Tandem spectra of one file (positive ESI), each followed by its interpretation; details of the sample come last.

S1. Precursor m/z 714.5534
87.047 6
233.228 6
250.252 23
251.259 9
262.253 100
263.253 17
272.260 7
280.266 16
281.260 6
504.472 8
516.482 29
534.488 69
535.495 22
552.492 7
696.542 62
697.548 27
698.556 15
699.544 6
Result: Tentatively the lipid HexCer 34:2;O3 (C40H75NO9, [M+H]+). Estimated probability 0.59. Observed at 11.7 min.
Peaks: 233.228: C17H29+; 250.252: C17H32N+; 262.253: C18H32N+; 272.260: C16H34NO2+; 280.266: C18H34NO+; 534.488: C34H64NO3+; 696.542: C40H74NO8+

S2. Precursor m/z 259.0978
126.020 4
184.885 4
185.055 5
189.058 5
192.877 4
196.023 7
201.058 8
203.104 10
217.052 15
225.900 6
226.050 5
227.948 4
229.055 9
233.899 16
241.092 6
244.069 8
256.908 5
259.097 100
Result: Ion formula C15H15O4+; adduct and structure open. A better scan would help confirm this. Observed at 12.0 min.

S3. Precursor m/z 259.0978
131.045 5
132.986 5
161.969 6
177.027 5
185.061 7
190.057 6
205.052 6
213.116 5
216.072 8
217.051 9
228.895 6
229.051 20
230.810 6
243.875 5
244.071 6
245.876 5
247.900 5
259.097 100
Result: Tentative composition C15H15O4+. Observed at 12.3 min.

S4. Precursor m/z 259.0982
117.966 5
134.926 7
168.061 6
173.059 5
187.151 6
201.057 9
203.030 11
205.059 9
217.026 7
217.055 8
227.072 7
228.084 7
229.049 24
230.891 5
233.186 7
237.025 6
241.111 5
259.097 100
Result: Ion formula C15H15O4+; adduct and structure open. A better scan would help confirm this. Observed at 11.8 min.

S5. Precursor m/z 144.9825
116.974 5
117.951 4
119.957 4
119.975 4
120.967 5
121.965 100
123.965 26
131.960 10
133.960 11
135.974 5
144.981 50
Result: Reads as inorganic or metal-containing ion. Estimated probability 0.80. Observed at 12.2 min.

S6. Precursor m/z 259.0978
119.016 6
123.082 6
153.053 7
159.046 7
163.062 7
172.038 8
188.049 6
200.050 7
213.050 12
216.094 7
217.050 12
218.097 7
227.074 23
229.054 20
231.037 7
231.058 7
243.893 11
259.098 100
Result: Ion formula C15H15O4+; adduct and structure open. A better scan would help confirm this. Observed at 12.0 min.

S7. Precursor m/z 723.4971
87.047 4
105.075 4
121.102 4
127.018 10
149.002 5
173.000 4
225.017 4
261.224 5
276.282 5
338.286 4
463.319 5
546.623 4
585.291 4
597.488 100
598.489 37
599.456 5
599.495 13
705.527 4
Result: Ion C41H72O8P+, likely [M+H]+ of C41H71O8P; structure open. Class: Glycerophospholipids. Estimated probability 0.75. Observed at 11.9 min.
Structure candidates for C41H71O8P [M+H]+, most likely first: CCC=CCC=CCC=CCCCCCCCC(=O)OC(COC(=O)CCCCCCCC=CCC=CCCCCC)COP(=O)(O)OCC, p=10%; CCC=CCC=CCC=CCC=CCCCCCCCCC(=O)OC(COC(=O)CCCCCCCC=CCCCC)COP(=O)(O)OCC, p=9%; CCC=CCC=CCC=CCC=CCCCCCCC(=O)OC(COC(=O)CCCCCCCC=CCCCCCC)COP(=O)(O)OCC, p=9%; CCC=CCC=CCC=CCCCCCCCCCC(=O)OC(COC(=O)CCCCCCCC=CCC=CCCC)COP(=O)(O)OCC, p=8%; CCC=CCC=CCC=CCCCCCC(=O)OC(COC(=O)CCCCCCCCCC=CCC=CCCCCC)COP(=O)(O)OCC, p=8%; something else, p=56%
Peaks: 121.102: C9H13+; 463.319: C24H48O6P+

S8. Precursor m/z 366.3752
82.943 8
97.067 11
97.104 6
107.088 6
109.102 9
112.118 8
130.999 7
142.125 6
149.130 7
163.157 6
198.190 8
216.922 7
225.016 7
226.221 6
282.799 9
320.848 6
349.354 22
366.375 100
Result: Ion formula C24H48NO+; adduct and structure open. A better scan would help confirm this. Observed at 12.3 min.

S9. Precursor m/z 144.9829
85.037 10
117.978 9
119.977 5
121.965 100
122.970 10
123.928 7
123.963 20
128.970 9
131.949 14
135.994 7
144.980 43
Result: Tentative composition C5H2N2NaS+. A better scan would help confirm this. Much of the strong signal is not assigned to this ion. Observed at 12.3 min.

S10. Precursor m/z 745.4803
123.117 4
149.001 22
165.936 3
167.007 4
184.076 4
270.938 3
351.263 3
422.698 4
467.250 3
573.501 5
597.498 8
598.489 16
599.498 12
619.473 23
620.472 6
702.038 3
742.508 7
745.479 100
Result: Ion C41H71NaO8P+, likely [M+Na]+ of C41H71O8P; structure open. This ion alone may not settle the call. Estimated probability 0.78. Observed at 12.3 min.
Peaks: 123.117: C9H15+; 167.007: C2H9NaO5P+; 467.250: C23H41NaO6P+; 573.501: C39H66NaO+; 745.479: precursor

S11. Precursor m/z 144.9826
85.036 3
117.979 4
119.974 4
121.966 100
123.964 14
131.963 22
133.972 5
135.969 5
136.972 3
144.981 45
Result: Reads as inorganic or metal-containing ion. Estimated probability 0.80. Observed at 12.1 min.

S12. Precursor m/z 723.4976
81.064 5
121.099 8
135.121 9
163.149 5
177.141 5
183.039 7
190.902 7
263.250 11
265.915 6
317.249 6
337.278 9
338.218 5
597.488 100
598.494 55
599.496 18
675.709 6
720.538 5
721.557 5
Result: Tentative composition C41H72O8P+. Estimated probability 0.65. Observed at 12.0 min.
Structure candidates for C41H71O8P [M+H]+, most likely first: CCC=CCC=CCC=CCC=CCCCCCCCCC(=O)OC(COC(=O)CCCCCCCC=CCCCC)COP(=O)(O)OCC, p=9%; CCC=CCC=CCC=CCC=CCCCCCCC(=O)OC(COC(=O)CCCCCCCC=CCCCCCC)COP(=O)(O)OCC, p=8%; CCC=CCC=CCC=CCCCCCCCCCC(=O)OC(COC(=O)CCCCCCCC=CCC=CCCC)COP(=O)(O)OCC, p=7%; CCC=CCC=CCC=CCCCCCC(=O)OC(COC(=O)CCCCCCCCCC=CCC=CCCCCC)COP(=O)(O)OCC, p=7%; CCC=CCC=CCC=CCC=CCCCCC(=O)OC(COC(=O)CCCCCCCC=CCCCCCCCC)COP(=O)(O)OCC, p=7%; something else, p=62%
Peaks: 163.149: C12H19+; 317.249: C21H33O2+

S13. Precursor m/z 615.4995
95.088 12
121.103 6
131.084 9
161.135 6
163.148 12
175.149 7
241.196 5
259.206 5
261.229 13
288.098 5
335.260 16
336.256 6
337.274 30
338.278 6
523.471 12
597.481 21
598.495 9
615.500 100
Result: Ion C39H67O5+, likely [M+H]+ of C39H66O5; structure open. Observed at 11.7 min.

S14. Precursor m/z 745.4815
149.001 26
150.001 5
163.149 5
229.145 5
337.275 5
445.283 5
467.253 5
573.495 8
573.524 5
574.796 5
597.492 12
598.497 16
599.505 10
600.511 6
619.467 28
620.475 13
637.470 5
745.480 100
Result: Ion C41H71NaO8P+, likely [M+Na]+ of C41H71O8P; structure open. This ion alone may not settle the call. Estimated probability 0.77. Observed at 12.3 min.
Peaks: 163.149: C12H19+; 229.145: C12H21O4+; 337.275: C21H37O3+; 597.492: C39H65O4+; 745.480: precursor

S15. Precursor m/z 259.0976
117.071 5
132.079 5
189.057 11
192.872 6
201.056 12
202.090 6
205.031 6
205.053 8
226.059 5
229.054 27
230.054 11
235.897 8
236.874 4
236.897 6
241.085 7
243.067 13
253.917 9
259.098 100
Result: Ion C15H15O4+, likely [M+H]+ of C15H14O4; structure open. Observed at 11.6 min.

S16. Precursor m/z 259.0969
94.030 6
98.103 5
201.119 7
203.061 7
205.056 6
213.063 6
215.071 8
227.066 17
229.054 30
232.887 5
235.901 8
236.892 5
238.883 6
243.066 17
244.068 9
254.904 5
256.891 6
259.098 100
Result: Tentative composition C15H15O4+. Observed at 12.1 min.

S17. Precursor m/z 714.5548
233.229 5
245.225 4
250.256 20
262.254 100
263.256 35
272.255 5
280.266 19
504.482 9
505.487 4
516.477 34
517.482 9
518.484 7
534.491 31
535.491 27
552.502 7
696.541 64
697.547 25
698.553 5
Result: Tentatively the lipid HexCer 34:2;O3 (C40H75NO9, [M+H]+). Estimated probability 0.60. Observed at 11.6 min.
Peaks: 245.225: C18H29+; 262.254: C18H32N+; 280.266: C18H34NO+; 504.482: C33H62NO2+; 516.477: C34H62NO2+; 534.491: C34H64NO3+; 535.491: C38H63O+; 552.502: C34H66NO4+; 696.541: C40H74NO8+

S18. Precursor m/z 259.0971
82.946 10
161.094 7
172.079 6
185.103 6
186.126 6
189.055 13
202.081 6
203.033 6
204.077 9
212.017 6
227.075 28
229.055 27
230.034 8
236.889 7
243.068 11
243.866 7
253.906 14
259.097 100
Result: Tentative composition C15H15O4+. Observed at 12.3 min.

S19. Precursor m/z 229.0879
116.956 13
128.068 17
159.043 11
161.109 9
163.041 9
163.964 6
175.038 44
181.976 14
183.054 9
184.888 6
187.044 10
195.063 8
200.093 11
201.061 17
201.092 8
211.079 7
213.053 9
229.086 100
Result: Tentative composition C14H13O3+. A better scan would help confirm this. Observed at 12.3 min.

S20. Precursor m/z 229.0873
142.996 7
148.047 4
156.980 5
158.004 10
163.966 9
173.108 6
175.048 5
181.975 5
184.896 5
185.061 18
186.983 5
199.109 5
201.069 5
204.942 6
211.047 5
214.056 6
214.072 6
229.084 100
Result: Ion formula C14H13O3+; adduct and structure open. A better scan would help confirm this. Observed at 12.0 min.

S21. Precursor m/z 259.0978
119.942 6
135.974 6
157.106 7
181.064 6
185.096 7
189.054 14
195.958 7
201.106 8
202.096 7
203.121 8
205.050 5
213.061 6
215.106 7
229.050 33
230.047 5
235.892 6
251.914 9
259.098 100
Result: Ion formula C15H15O4+; adduct and structure open. A better scan would help confirm this. Observed at 11.9 min.

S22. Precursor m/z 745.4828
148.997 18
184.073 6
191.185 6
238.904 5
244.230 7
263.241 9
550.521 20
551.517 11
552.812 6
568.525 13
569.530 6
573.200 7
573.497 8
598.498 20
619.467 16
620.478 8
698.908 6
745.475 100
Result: Tentative composition C41H71NaO8P+. This ion alone may not settle the call. Observed at 11.8 min.

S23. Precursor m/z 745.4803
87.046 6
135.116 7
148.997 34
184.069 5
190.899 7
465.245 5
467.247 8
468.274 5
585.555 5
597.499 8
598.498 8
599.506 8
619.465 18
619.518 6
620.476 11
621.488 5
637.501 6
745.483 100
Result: Tentative composition C41H71NaO8P+. This ion alone may not settle the call. Observed at 12.3 min.

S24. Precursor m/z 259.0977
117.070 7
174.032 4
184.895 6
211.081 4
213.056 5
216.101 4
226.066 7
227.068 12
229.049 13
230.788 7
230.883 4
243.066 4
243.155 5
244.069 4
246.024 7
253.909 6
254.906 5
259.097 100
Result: Ion C15H15O4+, likely [M+H]+ of C15H14O4; structure open. Observed at 12.0 min.

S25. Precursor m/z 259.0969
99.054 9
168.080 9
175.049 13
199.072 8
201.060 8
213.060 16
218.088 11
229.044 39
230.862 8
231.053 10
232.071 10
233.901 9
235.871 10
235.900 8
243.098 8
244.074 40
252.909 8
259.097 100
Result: Tentative composition C15H15O4+. Observed at 12.2 min.

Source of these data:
Organism: Citrus sinensis
Instrument: maXis 4G
Preparation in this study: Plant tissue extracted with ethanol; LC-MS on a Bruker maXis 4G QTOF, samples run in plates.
Sample: hlb disease rating: 3.5; genotype: rootstock: Swingle; strain: Hamlin; material: Leaf; health: Sick
Study: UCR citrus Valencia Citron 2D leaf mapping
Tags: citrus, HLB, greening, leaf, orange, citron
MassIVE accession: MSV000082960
